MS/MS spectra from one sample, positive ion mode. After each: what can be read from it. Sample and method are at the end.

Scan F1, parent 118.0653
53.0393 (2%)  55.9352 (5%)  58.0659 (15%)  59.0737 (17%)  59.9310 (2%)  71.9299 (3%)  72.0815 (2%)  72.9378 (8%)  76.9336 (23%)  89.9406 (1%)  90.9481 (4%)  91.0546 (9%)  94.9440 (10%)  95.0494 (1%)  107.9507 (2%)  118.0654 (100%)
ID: Composition C8H8N+; not identified further. Possibly formed in the source. Eluted at 283 s.

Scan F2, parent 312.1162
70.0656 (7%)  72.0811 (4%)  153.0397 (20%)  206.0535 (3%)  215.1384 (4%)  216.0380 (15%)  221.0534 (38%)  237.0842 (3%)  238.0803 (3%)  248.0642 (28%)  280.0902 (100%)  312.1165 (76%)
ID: Losses from the precursor: CH4O to 280.0902, C3H9NO2 to 221.0534. Small ions: 70.0656 C4H8N+. No formula scored well. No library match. Eluted at 277 s.

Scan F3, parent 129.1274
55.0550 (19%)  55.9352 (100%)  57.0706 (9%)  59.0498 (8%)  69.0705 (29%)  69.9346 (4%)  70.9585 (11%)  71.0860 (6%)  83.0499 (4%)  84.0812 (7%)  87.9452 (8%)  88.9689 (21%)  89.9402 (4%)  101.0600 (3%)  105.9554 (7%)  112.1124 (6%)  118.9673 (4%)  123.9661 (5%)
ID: C8H17O+; most likely C8H16O as [M+H]+. No structure assigned. Eluted at 280 s.

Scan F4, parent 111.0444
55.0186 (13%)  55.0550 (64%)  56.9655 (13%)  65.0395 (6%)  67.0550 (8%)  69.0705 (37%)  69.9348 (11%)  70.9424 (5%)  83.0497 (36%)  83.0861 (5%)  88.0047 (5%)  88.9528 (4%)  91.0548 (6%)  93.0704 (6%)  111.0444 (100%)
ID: C6H7O2+; most likely C6H6O2 as [M+H]+. No structure assigned. (p = 0.74). Eluted at 285 s.
Possible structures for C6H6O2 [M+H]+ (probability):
- Hydroquinone, Oc1ccc(O)cc1: 0.04
- Catechol, Oc1ccccc1O: 0.04
- Resorcinol, Oc1cccc(O)c1: 0.04
- not listed: 0.88
Assigned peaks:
- 55.0186 = C3H3O+
- 55.0550 = C4H7+
- 65.0395 = C5H5+
- 67.0550 = C5H7+
- 83.0497 = C5H7O+
- 111.0444 = C6H7O2+ (precursor)

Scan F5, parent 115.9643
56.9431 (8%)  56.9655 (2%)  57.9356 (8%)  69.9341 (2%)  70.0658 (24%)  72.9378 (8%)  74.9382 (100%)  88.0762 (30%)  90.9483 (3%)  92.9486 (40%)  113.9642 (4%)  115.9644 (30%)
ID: Reads as nickel adduct ion (NiC2H4NO+). (p = 0.86). Eluted at 285 s.

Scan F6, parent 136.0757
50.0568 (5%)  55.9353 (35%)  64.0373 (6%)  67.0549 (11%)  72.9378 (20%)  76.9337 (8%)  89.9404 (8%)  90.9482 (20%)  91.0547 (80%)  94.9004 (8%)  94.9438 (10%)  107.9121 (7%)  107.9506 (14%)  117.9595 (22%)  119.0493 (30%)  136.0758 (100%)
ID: Composition C8H10NO+; not identified further. Eluted at 284 s.

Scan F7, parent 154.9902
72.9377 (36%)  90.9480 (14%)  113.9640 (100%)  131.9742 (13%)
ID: Reads as inorganic or metal-containing ion. (p = 0.80). Eluted at 278 s.

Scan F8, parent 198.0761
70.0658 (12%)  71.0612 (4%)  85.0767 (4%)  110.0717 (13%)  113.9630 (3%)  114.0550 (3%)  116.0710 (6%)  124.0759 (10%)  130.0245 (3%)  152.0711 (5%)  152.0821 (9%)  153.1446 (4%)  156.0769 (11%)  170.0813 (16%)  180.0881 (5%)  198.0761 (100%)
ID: Ion formula probably C9H12NO4+. Eluted at 275 s.

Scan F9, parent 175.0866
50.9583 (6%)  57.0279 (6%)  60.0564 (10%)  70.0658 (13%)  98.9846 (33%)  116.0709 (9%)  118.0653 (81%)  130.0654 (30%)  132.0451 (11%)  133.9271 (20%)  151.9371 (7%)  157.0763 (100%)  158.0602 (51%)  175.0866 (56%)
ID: Tentatively 2-amino-1-(1H-indol-3-yl)ethanone, NCC(=O)c1c[nH]c2ccccc12 (C10H10N2O, [M+H]+). (p = 0.65). Eluted at 283 s.
Possible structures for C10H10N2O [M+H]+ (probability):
- 2-amino-1-(1H-indol-3-yl)ethanone, NCC(=O)c1c[nH]c2ccccc12: 0.65
- not listed: 0.35
Assigned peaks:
- 70.0658 = C4H8N+
- 118.0653 = C8H8N+
- 130.0654 = C9H8N+
- 132.0451 = C8H6NO+
- 157.0763 = C10H9N2+
- 158.0602 = C10H8NO+
- 175.0866 = C10H11N2O+ (precursor)

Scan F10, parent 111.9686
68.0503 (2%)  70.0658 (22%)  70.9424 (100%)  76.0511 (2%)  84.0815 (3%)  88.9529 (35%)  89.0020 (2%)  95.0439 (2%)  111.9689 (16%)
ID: Reads as inorganic or metal-containing ion. (p = 0.80). Eluted at 272 s.

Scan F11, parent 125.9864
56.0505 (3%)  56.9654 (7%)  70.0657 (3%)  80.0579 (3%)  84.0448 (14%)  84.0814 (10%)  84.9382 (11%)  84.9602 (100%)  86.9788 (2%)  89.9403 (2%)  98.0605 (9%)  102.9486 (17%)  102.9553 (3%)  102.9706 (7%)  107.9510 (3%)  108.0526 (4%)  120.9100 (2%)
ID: No formula scored well. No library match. Eluted at 285 s.

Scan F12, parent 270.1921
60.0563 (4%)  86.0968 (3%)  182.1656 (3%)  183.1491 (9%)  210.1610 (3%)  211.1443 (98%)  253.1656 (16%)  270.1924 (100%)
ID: Tentatively cyclo(L-Leu-Arg), CC(C)CC1NC(=O)C(CCCNC(=N)N)NC1=O or a related isomer (C12H23N5O2, [M+H]+). (p = 0.51). Eluted at 283 s.
Possible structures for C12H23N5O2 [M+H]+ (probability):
- cyclo(L-Leu-Arg), CC(C)CC1NC(=O)C(CCCNC(=N)N)NC1=O: 0.36
- CCC(C)C1NC(=O)C(CCCNC(=N)N)NC1=O (in silico): 0.08
- not listed: 0.56
Assigned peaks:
- 183.1491 = C10H19N2O+
- 211.1443 = C11H19N2O2+
- 270.1924 = C12H24N5O2+ (precursor)

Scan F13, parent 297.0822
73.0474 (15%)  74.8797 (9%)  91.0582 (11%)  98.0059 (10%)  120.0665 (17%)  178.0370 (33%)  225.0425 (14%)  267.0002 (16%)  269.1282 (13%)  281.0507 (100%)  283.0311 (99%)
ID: Reads as siloxane background ion. A better scan would help confirm this. (p = 0.93). Eluted at 284 s.

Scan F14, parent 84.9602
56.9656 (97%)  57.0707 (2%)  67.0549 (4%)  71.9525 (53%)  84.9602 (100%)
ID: Reads as inorganic or metal-containing ion. (p = 0.80). Eluted at 285 s.

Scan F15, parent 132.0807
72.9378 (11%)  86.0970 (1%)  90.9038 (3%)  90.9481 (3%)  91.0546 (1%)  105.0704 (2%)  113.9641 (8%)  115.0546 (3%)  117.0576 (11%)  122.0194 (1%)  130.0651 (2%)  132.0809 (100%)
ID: Composition C9H10N+; not identified further. Possibly formed in the source. Eluted at 288 s.

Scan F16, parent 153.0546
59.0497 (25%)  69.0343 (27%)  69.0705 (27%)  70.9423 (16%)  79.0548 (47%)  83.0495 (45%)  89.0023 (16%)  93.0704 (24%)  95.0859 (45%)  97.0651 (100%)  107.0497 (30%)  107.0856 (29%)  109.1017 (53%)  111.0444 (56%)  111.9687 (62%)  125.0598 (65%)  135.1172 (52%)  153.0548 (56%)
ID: C8H9O3+; most likely C8H8O3 as [M+H]+. No structure assigned. (p = 0.90). Eluted at 285 s.
Possible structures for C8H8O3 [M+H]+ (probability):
- Tetrahydrophthalic anhydride, O=C1OC(=O)C2CC=CCC12: 0.10
- not listed: 0.90
Assigned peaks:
- 69.0343 = C4H5O+
- 69.0705 = C5H9+
- 79.0548 = C6H7+
- 83.0495 = C5H7O+
- 97.0651 = C6H9O+
- 107.0497 = C7H7O+
- 111.0444 = C6H7O2+
- 125.0598 = C7H9O2+
- 153.0548 = C8H9O3+ (precursor)

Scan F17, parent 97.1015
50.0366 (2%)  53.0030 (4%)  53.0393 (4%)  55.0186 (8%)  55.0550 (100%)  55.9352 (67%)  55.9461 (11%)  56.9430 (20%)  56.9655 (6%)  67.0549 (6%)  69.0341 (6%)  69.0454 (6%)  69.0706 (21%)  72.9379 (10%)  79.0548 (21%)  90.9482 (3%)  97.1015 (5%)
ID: Losses from the precursor: C2H4 to 69.0706, C3H6 to 55.0550. Small ions: 69.0706 C5H9+, 67.0549 C5H7+. No formula scored well. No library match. Eluted at 287 s.

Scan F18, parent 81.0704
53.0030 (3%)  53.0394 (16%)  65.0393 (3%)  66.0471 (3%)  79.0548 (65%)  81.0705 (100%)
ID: Losses from the precursor: C2H4 to 53.0394. Small ions: 79.0548 C6H7+, 65.0393 C5H5+. No formula scored well. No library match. Eluted at 282 s.

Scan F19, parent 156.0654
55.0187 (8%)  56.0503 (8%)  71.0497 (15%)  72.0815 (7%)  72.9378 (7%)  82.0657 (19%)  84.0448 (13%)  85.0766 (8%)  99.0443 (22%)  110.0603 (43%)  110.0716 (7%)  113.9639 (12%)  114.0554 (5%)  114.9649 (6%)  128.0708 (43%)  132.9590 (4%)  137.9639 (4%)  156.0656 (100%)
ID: C7H10NO3+; most likely C7H9NO3 as [M+H]+. No structure assigned. (p = 0.86). Eluted at 286 s.
Possible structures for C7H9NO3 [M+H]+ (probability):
- allomethadione, C=CCN1C(=O)OC(C)C1=O: 0.31
- 6-ethenyl-3-methylmorpholine-2,5-dione, C=CC1OC(=O)C(C)NC1=O: 0.17
- 6-ethylidene-3-methylmorpholine-2,5-dione, CC=C1OC(=O)C(C)NC1=O: 0.10
- not listed: 0.42
Assigned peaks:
- 55.0187 = C3H3O+
- 56.0503 = C3H6N+
- 71.0497 = C4H7O+
- 72.0815 = C4H10N+
- 82.0657 = C5H8N+
- 84.0448 = C4H6NO+
- 99.0443 = C5H7O2+
- 110.0603 = C6H8NO+
- 114.0554 = C5H8NO2+
- 128.0708 = C6H10NO2+
- 156.0656 = C7H10NO3+ (precursor)

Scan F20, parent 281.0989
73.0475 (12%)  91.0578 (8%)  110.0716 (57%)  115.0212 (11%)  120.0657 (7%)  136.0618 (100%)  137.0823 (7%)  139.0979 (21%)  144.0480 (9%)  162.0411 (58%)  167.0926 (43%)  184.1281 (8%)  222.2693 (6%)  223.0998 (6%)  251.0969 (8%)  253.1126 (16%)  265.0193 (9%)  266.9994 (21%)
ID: Tentatively 3-hydroxy-2-(7H-purin-6-ylcarbamoylamino)butanoic acid, CC(O)C(NC(=O)Nc1ncnc2nc[nH]c12)C(=O)O (C10H12N6O4, [M+H]+). A better scan would help confirm this. (p = 0.58). Eluted at 281 s.
Possible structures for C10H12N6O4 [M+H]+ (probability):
- 3-hydroxy-2-(7H-purin-6-ylcarbamoylamino)butanoic acid, CC(O)C(NC(=O)Nc1ncnc2nc[nH]c12)C(=O)O: 0.58
- not listed: 0.42
Assigned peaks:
- 110.0716 = C5H8N3+
- 120.0657 = C4H10NO3+
- 139.0979 = C6H11N4+
- 162.0411 = C6H4N5O+
- 167.0926 = C7H11N4O+

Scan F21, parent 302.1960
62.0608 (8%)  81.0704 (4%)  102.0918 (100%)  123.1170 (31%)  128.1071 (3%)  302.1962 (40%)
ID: Tentatively CC1(C)CC(OC(=O)CCC(=O)O)CC(C)(C)N1CCO or a related isomer (C15H27NO5, [M+H]+). (p = 0.52). Eluted at 283 s.
Possible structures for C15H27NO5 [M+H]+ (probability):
- CC1(C)CC(OC(=O)CCC(=O)O)CC(C)(C)N1CCO: 0.44
- CC1(C)CC(O)CC(C)(C)N1CCOC(=O)CCC(=O)O: 0.05
- CCON1C(C)(C)CC(OC(=O)CCC(=O)O)CC1(C)C: 0.04
- CC(O)N1C(C)(C)CC(OC(=O)CCC(=O)O)CC1(C)C: 0.03
- not listed: 0.44
Assigned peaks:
- 62.0608 = C2H8NO+
- 102.0918 = C5H12NO+
- 123.1170 = C9H15+
- 302.1962 = C15H28NO5+ (precursor)

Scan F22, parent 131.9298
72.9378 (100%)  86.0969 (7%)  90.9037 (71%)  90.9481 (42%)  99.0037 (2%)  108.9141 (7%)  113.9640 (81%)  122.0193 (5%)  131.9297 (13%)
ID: Reads as inorganic or metal-containing ion. (p = 0.80). Eluted at 284 s.

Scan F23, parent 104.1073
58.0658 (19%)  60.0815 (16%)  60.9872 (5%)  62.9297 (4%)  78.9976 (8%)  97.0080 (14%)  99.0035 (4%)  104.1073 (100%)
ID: [M]+ of C5H14NO; probably Choline, C[N+](C)(C)CCO or a near isomer. (p = 0.75). Eluted at 279 s.
Possible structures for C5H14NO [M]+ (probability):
- Choline, C[N+](C)(C)CCO: 0.47
- not listed: 0.53
Assigned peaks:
- 58.0658 = C3H8N+
- 60.0815 = C3H10N+
- 104.1073 = C5H14NO+ (precursor)

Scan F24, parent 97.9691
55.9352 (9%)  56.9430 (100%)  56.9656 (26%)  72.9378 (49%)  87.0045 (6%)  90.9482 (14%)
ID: Reads as inorganic or metal-containing ion. (p = 0.80). Eluted at 272 s.

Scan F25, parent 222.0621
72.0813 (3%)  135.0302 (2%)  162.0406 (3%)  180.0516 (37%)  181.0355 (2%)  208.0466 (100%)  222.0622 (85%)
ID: Tentatively COC(=O)c1cnc2nc(N)[nH]c(=O)c2n1 or a related isomer (C8H7N5O3, [M+H]+). (p = 0.50). Eluted at 273 s.
Possible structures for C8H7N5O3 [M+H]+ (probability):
- COC(=O)c1cnc2nc(N)[nH]c(=O)c2n1: 0.33
- not listed: 0.67
Assigned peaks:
- 180.0516 = C6H6N5O2+
- 208.0466 = C7H6N5O3+
- 222.0622 = C8H8N5O3+ (precursor)

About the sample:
Species: Caenorhabditis elegans
Mass spectrometer: Q Exactive HF
Genotype: wild type (N2)
Method: MS2 acquisition: top5
Material: worm body (endo-metabolome)
Title: Modular metabolite assembly in C. elegans depends on carboxylesterases and formation of lysosome-related organelles
Accession: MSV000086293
